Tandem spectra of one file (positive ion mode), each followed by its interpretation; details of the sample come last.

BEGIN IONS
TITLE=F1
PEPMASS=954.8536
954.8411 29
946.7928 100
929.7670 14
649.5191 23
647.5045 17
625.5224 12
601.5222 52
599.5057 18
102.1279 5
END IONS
Ion formula probably C61H112NO6+. This scan alone may not settle the call. Some main peaks are unassigned, so the spectrum may be mixed. tR 10.1 min.

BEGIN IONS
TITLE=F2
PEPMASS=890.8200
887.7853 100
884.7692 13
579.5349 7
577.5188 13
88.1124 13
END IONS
Ion formula C56H108NO6+; adduct and structure open. tR 10.1 min.

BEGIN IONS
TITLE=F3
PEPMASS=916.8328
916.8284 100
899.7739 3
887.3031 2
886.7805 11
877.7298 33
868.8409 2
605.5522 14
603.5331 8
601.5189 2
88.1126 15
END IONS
Ion formula probably C58H110NO6+. tR 10.2 min.
Peak formulas, by exact mass: 601.5189 C39H69O4+ | 603.5331 C39H71O4+ | 605.5522 C39H73O4+ | 886.7805 C56H104NO6+ loss of C2H6 | 916.8284 precursor

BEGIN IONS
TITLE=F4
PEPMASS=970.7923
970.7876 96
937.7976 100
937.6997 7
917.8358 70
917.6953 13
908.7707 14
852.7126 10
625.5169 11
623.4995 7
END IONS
Ion formula C63H104NO6+; adduct and structure open. Some main peaks are unassigned, so the spectrum may be mixed. tR 10.1 min.

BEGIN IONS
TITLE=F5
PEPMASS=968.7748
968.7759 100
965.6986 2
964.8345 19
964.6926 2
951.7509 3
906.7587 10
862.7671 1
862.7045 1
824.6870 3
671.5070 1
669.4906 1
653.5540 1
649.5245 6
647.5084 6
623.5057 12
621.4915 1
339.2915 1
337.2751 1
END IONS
Ion formula C63H102NO6+; adduct and structure open. tR 9.9 min.

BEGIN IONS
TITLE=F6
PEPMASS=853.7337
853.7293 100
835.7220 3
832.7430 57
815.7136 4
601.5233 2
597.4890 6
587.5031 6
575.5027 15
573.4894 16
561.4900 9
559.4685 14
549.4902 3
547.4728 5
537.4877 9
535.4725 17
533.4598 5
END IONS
Ion formula probably C55H97O6+. tR 10.0 min.
Peak formulas, by exact mass: 533.4598 C34H61O4+ | 535.4725 C34H63O4+ | 537.4877 C34H65O4+ | 547.4728 C35H63O4+ | 549.4902 C35H65O4+ | 559.4685 C36H63O4+ | 561.4900 C36H65O4+ | 573.4894 C37H65O4+ | 575.5027 C37H67O4+ | 587.5031 C38H67O4+ | 597.4890 C39H65O4+ | 815.7136 C52H95O6+ loss of C3H2 | 835.7220 C55H95O5+ loss of H2O | 853.7293 precursor

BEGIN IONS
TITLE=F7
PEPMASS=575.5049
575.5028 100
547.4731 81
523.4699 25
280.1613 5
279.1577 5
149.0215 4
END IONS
Losses from the precursor: C2H4 to 547.4731. Ranked ion formulas (unconfirmed): C37H67O4+ (score 0.81, explains 75%). The first would be C37H66O4 as [M+H]+. If C37H67O4+: assigned ions: 547.4731 C35H63O4+, 523.4699 C33H63O4+, 279.1577 C16H23O4+. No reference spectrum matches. tR 10.1 min.

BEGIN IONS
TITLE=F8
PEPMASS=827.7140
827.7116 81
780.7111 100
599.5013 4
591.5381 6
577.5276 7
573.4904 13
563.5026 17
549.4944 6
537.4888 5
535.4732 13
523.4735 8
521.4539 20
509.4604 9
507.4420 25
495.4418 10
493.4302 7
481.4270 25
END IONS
Ion formula probably C53H95O6+. tR 9.9 min.
Peak formulas, by exact mass: 481.4270 C30H57O4+ | 495.4418 C31H59O4+ | 507.4420 C32H59O4+ | 521.4539 C33H61O4+ | 523.4735 C33H63O4+ | 535.4732 C34H63O4+ | 537.4888 C34H65O4+ | 563.5026 C36H67O4+ | 573.4904 C37H65O4+ | 591.5381 C38H71O4+ | 599.5013 C39H67O4+ | 827.7116 precursor

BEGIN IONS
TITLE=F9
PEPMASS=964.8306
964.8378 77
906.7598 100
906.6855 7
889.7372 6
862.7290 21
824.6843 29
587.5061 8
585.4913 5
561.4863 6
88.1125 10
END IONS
Ion formula probably C62H110NO6+. tR 9.9 min.
Peak formulas, by exact mass: 561.4863 C36H65O4+ | 585.4913 C38H65O4+ | 862.7290 C56H96NO5+ | 906.7598 C58H100NO6+ loss of C4H10 | 964.8378 precursor

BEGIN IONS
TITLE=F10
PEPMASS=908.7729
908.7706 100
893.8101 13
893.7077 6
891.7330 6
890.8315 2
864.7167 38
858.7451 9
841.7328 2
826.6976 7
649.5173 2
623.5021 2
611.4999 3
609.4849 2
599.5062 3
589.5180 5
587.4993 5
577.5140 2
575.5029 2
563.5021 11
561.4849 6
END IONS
Ion formula probably C58H102NO6+. tR 10.1 min.
Peak formulas, by exact mass: 561.4849 C36H65O4+ | 563.5021 C36H67O4+ | 575.5029 C37H67O4+ | 577.5140 C37H69O4+ | 587.4993 C38H67O4+ | 589.5180 C38H69O4+ | 599.5062 C39H67O4+ | 609.4849 C40H65O4+ | 611.4999 C40H67O4+ | 623.5021 C41H67O4+ | 649.5173 C43H69O4+ | 841.7328 C54H97O6+ loss of C4H5N | 908.7706 precursor

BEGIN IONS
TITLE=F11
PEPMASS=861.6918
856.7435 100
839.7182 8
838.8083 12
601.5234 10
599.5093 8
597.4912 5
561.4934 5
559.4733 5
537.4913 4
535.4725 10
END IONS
Ion formula probably C54H94NaO6+. Another ion of the same compound would help confirm this. Some main peaks are unassigned, so the spectrum may be mixed. tR 10.0 min.

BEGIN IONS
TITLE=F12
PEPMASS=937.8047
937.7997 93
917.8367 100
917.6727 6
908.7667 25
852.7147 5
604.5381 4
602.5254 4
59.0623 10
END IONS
Ion formula probably C59H105N2O6+. Another ion of the same compound would help confirm this. tR 10.1 min.

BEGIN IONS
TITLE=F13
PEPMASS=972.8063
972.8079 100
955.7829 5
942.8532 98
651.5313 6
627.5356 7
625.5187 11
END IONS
Ion formula C63H106NO6+; adduct and structure open. tR 10.2 min.

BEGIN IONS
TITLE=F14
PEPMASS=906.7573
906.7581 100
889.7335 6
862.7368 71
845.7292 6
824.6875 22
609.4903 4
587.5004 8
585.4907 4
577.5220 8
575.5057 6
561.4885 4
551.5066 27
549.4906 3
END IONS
Ion formula probably C58H100NO6+. Likely class: Glycerolipids. tR 9.9 min.
Peak formulas, by exact mass: 561.4885 C36H65O4+ | 587.5004 C38H67O4+ | 609.4903 C40H65O4+ | 824.6875 C56H90NO3+ loss of C2H10O3 | 845.7292 C57H97O4+ loss of CH3NO2 | 889.7335 C58H97O6+ loss of NH3 | 906.7581 precursor

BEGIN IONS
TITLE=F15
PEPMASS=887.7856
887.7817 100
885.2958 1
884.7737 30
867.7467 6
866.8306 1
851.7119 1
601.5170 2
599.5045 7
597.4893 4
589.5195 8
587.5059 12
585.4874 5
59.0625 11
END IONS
Ion formula C55H103N2O6+; adduct and structure open. Another ion of the same compound would help confirm this. tR 10.1 min.

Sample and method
Method: QTOF positive mode
Run type: pooled QC
Study: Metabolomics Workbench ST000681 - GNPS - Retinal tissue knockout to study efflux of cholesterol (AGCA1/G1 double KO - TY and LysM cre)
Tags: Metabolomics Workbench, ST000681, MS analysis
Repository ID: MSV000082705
